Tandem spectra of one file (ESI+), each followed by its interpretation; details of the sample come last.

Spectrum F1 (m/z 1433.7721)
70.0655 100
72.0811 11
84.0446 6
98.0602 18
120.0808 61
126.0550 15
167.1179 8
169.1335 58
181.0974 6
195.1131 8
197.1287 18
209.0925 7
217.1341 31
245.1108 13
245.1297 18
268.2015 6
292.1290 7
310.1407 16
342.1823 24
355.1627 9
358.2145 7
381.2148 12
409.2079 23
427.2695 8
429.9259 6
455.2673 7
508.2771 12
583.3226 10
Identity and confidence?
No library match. No formula scored well. Small ions: 169.1335 C9H17N2O+, 167.1179 C9H15N2O+, 126.0550 C6H8NO2+, 120.0808 C8H10N+, 98.0602 C5H8NO+, 84.0446 C4H6NO+, 72.0811 C4H10N+, 70.0655 C4H8N+. Often a marker: 120.0808 (phenylalanine immonium), 70.0655 (proline immonium); isomers are possible. Retention time: 497 s.

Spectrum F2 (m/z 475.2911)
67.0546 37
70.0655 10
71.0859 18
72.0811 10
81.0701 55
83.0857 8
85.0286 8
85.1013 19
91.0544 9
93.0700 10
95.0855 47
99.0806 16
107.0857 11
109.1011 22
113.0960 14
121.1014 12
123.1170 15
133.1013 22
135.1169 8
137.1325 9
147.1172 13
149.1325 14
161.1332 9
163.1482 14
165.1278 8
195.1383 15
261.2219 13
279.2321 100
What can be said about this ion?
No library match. No formula scored well. Small ions: 165.1278 C11H17O+, 163.1482 C12H19+, 161.1332 C12H17+, 149.1325 C11H17+, 147.1172 C11H15+, 137.1325 C10H17+, 135.1169 C10H15+, 133.1013 C10H13+, 123.1170 C9H15+, 121.1014 C9H13+, 113.0960 C7H13O+, 109.1011 C8H13+, 107.0857 C8H11+, 99.0806 C6H11O+, 95.0855 C7H11+, 93.0700 C7H9+, 91.0544 C7H7+, 85.1013 C6H13+, 85.0286 C4H5O2+, 83.0857 C6H11+, 81.0701 C6H9+, 72.0811 C4H10N+, 71.0859 C5H11+, 70.0655 C4H8N+, 67.0546 C5H7+. Retention time: 490 s.

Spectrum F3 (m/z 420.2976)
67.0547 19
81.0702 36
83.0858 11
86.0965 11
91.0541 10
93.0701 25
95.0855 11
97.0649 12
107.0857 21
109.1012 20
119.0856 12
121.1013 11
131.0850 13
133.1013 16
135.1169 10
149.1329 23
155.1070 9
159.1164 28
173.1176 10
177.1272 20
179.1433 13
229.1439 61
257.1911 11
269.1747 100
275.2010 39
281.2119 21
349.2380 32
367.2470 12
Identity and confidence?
C21H42NO7+; most likely C21H38O7 as [M+NH4]+. No structure assigned. Retention time: 493 s.
Annotated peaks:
- 367.2470 C21H35O5+ (2 H2O + NH3 lost)
- 349.2380 C21H33O4+ (H9NO3 lost)
- 275.2010 C18H27O2+
- 257.1911 C18H25O+
- 229.1439 C12H21O4+
- 179.1433 C12H19O+
- 177.1272 C12H17O+
- 173.1176 C9H17O3+
- 159.1164 C12H15+
- 155.1070 C9H15O2+
- 149.1329 C11H17+
- 135.1169 C10H15+
- 133.1013 C10H13+
- 131.0850 C10H11+
- 121.1013 C9H13+
- 119.0856 C9H11+
- 109.1012 C8H13+
- 107.0857 C8H11+
- 97.0649 C6H9O+
- 95.0855 C7H11+
- 93.0701 C7H9+
- 91.0541 C7H7+
- 83.0858 C6H11+
- 81.0702 C6H9+
- 67.0547 C5H7+

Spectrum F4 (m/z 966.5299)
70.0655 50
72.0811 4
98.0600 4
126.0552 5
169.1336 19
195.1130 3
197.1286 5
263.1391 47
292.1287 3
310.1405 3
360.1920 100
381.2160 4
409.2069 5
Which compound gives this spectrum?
Best ion formula, uncertain: C48H72N9O12+. Retention time: 481 s.
Annotated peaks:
- 263.1391 C14H19N2O3+
- 197.1286 C10H17N2O2+
- 169.1336 C9H17N2O+
- 126.0552 C6H8NO2+
- 98.0600 C5H8NO+
- 72.0811 C4H10N+
- 70.0655 C4H8N+

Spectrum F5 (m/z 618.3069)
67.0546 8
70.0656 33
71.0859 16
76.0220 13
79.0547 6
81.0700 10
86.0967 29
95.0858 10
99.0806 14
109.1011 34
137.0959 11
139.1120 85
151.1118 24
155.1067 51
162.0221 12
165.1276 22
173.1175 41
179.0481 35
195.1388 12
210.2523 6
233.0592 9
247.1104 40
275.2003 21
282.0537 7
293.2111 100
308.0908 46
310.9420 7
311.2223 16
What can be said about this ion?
Best ion formula, uncertain: C28H48N3O10S+. Likely class: Carboxylic acids and derivatives. This scan alone may not settle the call. Retention time: 500 s.
Annotated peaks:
- 311.2223 C18H31O4+
- 293.2111 C18H29O3+
- 282.0537 C11H12N3O4S+
- 275.2003 C18H27O2+
- 195.1388 C12H19O2+
- 179.0481 C5H11N2O3S+
- 173.1175 C9H17O3+
- 165.1276 C11H17O+
- 162.0221 C5H8NO3S+
- 155.1067 C9H15O2+
- 151.1118 C10H15O+
- 139.1120 C9H15O+
- 137.0959 C9H13O+
- 109.1011 C8H13+
- 99.0806 C6H11O+
- 95.0858 C7H11+
- 86.0967 C5H12N+
- 81.0700 C6H9+
- 79.0547 C6H7+
- 76.0220 C2H6NS+
- 71.0859 C5H11+
- 70.0656 C4H8N+
- 67.0546 C5H7+

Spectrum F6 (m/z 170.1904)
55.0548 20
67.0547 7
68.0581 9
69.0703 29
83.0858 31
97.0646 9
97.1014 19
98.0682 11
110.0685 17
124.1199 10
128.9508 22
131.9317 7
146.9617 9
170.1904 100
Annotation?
Best ion formula, uncertain: C11H24N+. The call may need more than this one scan. Retention time: 496 s.
Annotated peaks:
- 170.1904 C11H24N+ (precursor)
- 97.1014 C7H13+ (C4H11N lost)
- 83.0858 C6H11+ (C5H13N lost)
- 69.0703 C5H9+
- 67.0547 C5H7+
- 55.0548 C4H7+

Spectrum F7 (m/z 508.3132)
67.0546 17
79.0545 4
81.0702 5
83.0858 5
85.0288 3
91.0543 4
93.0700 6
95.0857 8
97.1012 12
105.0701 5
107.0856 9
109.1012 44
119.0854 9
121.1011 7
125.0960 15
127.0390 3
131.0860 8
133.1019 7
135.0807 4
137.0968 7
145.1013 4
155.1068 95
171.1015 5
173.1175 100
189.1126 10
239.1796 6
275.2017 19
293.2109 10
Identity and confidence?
Best ion formula, uncertain: C24H46NO10+. Retention time: 487 s.
Annotated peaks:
- 275.2017 C18H27O2+
- 239.1796 C18H23+
- 189.1126 C9H17O4+
- 173.1175 C9H17O3+
- 171.1015 C9H15O3+
- 155.1068 C9H15O2+
- 145.1013 C11H13+
- 137.0968 C9H13O+
- 133.1019 C10H13+
- 131.0860 C10H11+
- 125.0960 C8H13O+
- 121.1011 C9H13+
- 119.0854 C9H11+
- 109.1012 C8H13+
- 107.0856 C8H11+
- 105.0701 C8H9+
- 97.1012 C7H13+
- 95.0857 C7H11+
- 93.0700 C7H9+
- 91.0543 C7H7+
- 83.0858 C6H11+
- 81.0702 C6H9+
- 79.0545 C6H7+
- 67.0546 C5H7+

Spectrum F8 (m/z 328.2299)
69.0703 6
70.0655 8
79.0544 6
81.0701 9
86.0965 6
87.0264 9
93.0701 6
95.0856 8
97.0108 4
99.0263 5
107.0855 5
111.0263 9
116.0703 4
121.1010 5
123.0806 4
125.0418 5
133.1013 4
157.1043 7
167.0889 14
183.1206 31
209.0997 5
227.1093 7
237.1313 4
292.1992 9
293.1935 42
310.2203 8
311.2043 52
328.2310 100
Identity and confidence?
Best ion formula, uncertain: C18H34NO2S+. Retention time: 494 s.
Annotated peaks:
- 328.2310 C18H34NO2S+ (precursor)
- 311.2043 C18H31O2S+ (NH3 lost)
- 310.2203 C18H32NOS+ (H2O lost)
- 293.1935 C18H29OS+ (H2O + NH3 lost)
- 227.1093 C12H19O2S+
- 183.1206 C11H19S+
- 167.0889 C10H15S+
- 157.1043 C9H17S+
- 133.1013 C10H13+
- 125.0418 C7H9S+
- 123.0806 C8H11O+
- 121.1010 C9H13+
- 116.0703 C5H10NO2+
- 111.0263 C6H7S+
- 107.0855 C8H11+
- 99.0263 C5H7S+
- 97.0108 C5H5S+
- 95.0856 C7H11+
- 93.0701 C7H9+
- 87.0264 C4H7S+
- 86.0965 C5H12N+
- 81.0701 C6H9+
- 79.0544 C6H7+
- 70.0655 C4H8N+
- 69.0703 C5H9+

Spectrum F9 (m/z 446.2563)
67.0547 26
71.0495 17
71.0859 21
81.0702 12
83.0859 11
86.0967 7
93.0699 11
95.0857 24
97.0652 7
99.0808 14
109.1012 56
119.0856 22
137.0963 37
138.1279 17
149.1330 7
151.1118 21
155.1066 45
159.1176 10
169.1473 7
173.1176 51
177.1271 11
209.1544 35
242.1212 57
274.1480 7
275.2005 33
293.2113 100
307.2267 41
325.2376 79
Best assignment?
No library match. Formula candidates: C22H40NO6S+ (score 0.46, explains 100%). Small ions: 173.1176 C9H17O3+, 159.1176 C12H15+, 155.1066 C9H15O2+, 151.1118 C10H15O+, 149.1330 C11H17+, 138.1279 C9H16N+, 137.0963 C9H13O+, 119.0856 C9H11+, 109.1012 C8H13+, 99.0808 C6H11O+, 97.0652 C6H9O+, 95.0857 C7H11+, 93.0699 C7H9+, 86.0967 C5H12N+, 83.0859 C6H11+, 81.0702 C6H9+, 71.0859 C5H11+, 71.0495 C4H7O+, 67.0547 C5H7+. Retention time: 498 s.

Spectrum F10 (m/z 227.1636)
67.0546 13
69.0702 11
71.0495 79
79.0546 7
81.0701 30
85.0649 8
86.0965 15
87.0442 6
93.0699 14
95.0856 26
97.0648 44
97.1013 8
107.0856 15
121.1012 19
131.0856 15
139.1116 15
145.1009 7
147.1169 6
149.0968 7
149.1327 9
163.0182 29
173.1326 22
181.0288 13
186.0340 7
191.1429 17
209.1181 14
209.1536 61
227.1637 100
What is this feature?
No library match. No formula scored well. Losses from the precursor: H2O to 209.1536, 2 H2O to 191.1429, 3 H2O to 173.1326. Small ions: 149.1327 C11H17+, 139.1116 C9H15O+, 121.1012 C9H13+, 107.0856 C8H11+, 97.1013 C7H13+, 97.0648 C6H9O+, 95.0856 C7H11+, 93.0699 C7H9+, 87.0442 C4H7O2+, 85.0649 C5H9O+, 81.0701 C6H9+, 79.0546 C6H7+, 71.0495 C4H7O+, 69.0702 C5H9+, 67.0546 C5H7+. Retention time: 481 s.

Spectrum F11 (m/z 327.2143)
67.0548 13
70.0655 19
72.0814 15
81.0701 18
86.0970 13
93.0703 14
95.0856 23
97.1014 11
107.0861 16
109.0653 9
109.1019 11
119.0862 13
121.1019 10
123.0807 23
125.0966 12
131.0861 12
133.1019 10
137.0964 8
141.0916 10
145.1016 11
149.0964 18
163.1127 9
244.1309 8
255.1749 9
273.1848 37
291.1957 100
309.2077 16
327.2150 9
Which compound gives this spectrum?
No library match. No formula scored well. Small ions: 145.1016 C11H13+, 133.1019 C10H13+, 131.0861 C10H11+, 125.0966 C8H13O+, 123.0807 C8H11O+, 121.1019 C9H13+, 119.0862 C9H11+, 109.1019 C8H13+, 109.0653 C7H9O+, 107.0861 C8H11+, 97.1014 C7H13+, 95.0856 C7H11+, 93.0703 C7H9+, 86.0970 C5H12N+, 81.0701 C6H9+, 72.0814 C4H10N+, 70.0655 C4H8N+, 67.0548 C5H7+. Often a marker: 70.0655 (proline immonium); isomers are possible. Retention time: 504 s.

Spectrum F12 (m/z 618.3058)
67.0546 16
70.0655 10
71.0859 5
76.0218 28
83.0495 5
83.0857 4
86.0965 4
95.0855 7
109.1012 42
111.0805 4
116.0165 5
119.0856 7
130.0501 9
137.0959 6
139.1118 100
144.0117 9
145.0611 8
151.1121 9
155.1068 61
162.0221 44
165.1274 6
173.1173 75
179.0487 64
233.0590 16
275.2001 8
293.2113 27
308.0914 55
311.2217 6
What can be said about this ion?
Best ion formula, uncertain: C28H48N3O10S+. Retention time: 480 s.
Annotated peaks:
- 311.2217 C18H31O4+
- 293.2113 C18H29O3+
- 275.2001 C18H27O2+
- 173.1173 C9H17O3+
- 165.1274 C11H17O+
- 162.0221 C5H8NO3S+
- 155.1068 C9H15O2+
- 151.1121 C10H15O+
- 145.0611 C5H9N2O3+
- 144.0117 C5H6NO2S+
- 139.1118 C9H15O+
- 137.0959 C9H13O+
- 130.0501 C5H8NO3+
- 119.0856 C9H11+
- 116.0165 C4H6NOS+
- 111.0805 C7H11O+
- 109.1012 C8H13+
- 95.0855 C7H11+
- 86.0965 C5H12N+
- 83.0857 C6H11+
- 83.0495 C5H7O+
- 76.0218 C2H6NS+
- 71.0859 C5H11+
- 70.0655 C4H8N+
- 67.0546 C5H7+

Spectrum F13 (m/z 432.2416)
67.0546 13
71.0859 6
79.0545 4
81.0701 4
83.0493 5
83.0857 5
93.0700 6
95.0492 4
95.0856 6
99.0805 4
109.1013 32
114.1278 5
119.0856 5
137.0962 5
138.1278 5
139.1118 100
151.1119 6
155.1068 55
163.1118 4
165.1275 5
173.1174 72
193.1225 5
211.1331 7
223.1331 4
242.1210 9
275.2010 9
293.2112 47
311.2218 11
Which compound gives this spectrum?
Best ion formula, uncertain: C21H38NO6S+. This ion alone may not settle the call. Retention time: 496 s.
Annotated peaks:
- 311.2218 C18H31O4+
- 293.2112 C18H29O3+
- 275.2010 C18H27O2+
- 242.1210 C12H20NO2S+
- 223.1331 C13H19O3+
- 211.1331 C12H19O3+
- 193.1225 C12H17O2+
- 173.1174 C9H17O3+
- 165.1275 C11H17O+
- 155.1068 C9H15O2+
- 151.1119 C10H15O+
- 139.1118 C9H15O+
- 138.1278 C9H16N+
- 137.0962 C9H13O+
- 119.0856 C9H11+
- 114.1278 C7H16N+
- 109.1013 C8H13+
- 95.0856 C7H11+
- 93.0700 C7H9+
- 83.0857 C6H11+
- 83.0493 C5H7O+
- 81.0701 C6H9+
- 71.0859 C5H11+
- 67.0546 C5H7+

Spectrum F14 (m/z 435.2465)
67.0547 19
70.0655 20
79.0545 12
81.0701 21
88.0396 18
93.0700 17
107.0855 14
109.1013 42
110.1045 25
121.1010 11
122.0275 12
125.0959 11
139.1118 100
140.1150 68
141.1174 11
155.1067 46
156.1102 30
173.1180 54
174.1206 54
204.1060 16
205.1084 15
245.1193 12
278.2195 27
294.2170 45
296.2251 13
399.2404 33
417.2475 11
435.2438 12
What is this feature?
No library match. No formula scored well. Small ions: 173.1180 C9H17O3+, 155.1067 C9H15O2+, 139.1118 C9H15O+, 125.0959 C8H13O+, 121.1010 C9H13+, 109.1013 C8H13+, 107.0855 C8H11+, 93.0700 C7H9+, 88.0396 C3H6NO2+, 81.0701 C6H9+, 79.0545 C6H7+, 70.0655 C4H8N+, 67.0547 C5H7+. Often a marker: 70.0655 (proline immonium); isomers are possible. Retention time: 478 s.

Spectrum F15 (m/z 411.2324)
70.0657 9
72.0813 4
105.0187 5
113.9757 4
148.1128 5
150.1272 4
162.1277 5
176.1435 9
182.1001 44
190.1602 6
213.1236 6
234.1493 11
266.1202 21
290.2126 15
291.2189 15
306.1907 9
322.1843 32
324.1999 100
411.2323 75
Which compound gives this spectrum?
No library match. Formula candidates: C21H35N2O4S+ (score 0.17, explains 86%). Small ions: 162.1277 C11H16N+, 105.0187 C3H5O4+, 70.0657 C4H8N+. Retention time: 487 s.

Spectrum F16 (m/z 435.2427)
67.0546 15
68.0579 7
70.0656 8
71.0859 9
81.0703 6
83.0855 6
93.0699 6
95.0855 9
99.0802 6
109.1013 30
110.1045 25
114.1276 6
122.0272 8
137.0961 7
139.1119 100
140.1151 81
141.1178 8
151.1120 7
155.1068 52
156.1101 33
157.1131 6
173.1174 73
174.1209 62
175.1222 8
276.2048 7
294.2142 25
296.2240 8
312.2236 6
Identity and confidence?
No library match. No formula scored well. Small ions: 173.1174 C9H17O3+, 155.1068 C9H15O2+, 151.1120 C10H15O+, 139.1119 C9H15O+, 137.0961 C9H13O+, 114.1276 C7H16N+, 109.1013 C8H13+, 99.0802 C6H11O+, 95.0855 C7H11+, 93.0699 C7H9+, 83.0855 C6H11+, 81.0703 C6H9+, 71.0859 C5H11+, 70.0656 C4H8N+, 67.0546 C5H7+. Retention time: 503 s.

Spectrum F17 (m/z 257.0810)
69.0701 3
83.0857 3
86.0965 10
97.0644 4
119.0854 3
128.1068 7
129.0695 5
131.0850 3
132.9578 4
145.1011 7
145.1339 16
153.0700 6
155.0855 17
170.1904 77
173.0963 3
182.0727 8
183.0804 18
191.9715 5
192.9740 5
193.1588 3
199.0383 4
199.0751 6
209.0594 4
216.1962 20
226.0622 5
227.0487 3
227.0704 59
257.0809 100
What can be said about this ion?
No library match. No formula scored well. Losses from the precursor: CH2O to 227.0704, C2H2O3 to 183.0804. Small ions: 155.0855 C12H11+, 129.0695 C10H9+, 128.1068 C7H14NO+, 86.0965 C5H12N+. Retention time: 492 s.

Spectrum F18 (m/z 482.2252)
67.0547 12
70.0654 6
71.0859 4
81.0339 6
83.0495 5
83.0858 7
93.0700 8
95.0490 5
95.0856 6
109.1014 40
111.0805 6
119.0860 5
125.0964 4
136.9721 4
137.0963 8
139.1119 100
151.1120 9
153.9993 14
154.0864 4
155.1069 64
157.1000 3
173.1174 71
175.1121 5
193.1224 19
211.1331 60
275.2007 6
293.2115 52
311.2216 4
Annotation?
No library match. Formula candidates: C20H36NO12+ (score 0.25, explains 96%). Small ions: 173.1174 C9H17O3+, 155.1069 C9H15O2+, 151.1120 C10H15O+, 139.1119 C9H15O+, 137.0963 C9H13O+, 119.0860 C9H11+, 111.0805 C7H11O+, 109.1014 C8H13+, 95.0856 C7H11+, 93.0700 C7H9+, 83.0858 C6H11+, 83.0495 C5H7O+, 81.0339 C5H5O+, 70.0654 C4H8N+, 67.0547 C5H7+. Retention time: 488 s.

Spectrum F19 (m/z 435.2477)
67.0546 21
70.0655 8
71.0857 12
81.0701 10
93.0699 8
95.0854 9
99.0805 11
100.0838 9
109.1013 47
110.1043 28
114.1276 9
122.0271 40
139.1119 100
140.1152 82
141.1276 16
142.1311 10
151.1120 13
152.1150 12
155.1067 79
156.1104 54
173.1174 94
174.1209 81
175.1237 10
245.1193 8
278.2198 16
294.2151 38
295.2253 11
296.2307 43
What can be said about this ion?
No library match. No formula scored well. Small ions: 173.1174 C9H17O3+, 155.1067 C9H15O2+, 151.1120 C10H15O+, 141.1276 C9H17O+, 139.1119 C9H15O+, 114.1276 C7H16N+, 109.1013 C8H13+, 99.0805 C6H11O+, 95.0854 C7H11+, 93.0699 C7H9+, 81.0701 C6H9+, 71.0857 C5H11+, 70.0655 C4H8N+, 67.0546 C5H7+. Retention time: 506 s.

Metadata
Source given for the study: 818|Bacteroides thetaiotaomicron
MS platform: Q Exactive
Method: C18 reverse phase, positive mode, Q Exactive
Treatment: Tomato extract
Extract: C18 SPE, methanol-water (1:1)
Medium: PSB
Time: 72 h
Project: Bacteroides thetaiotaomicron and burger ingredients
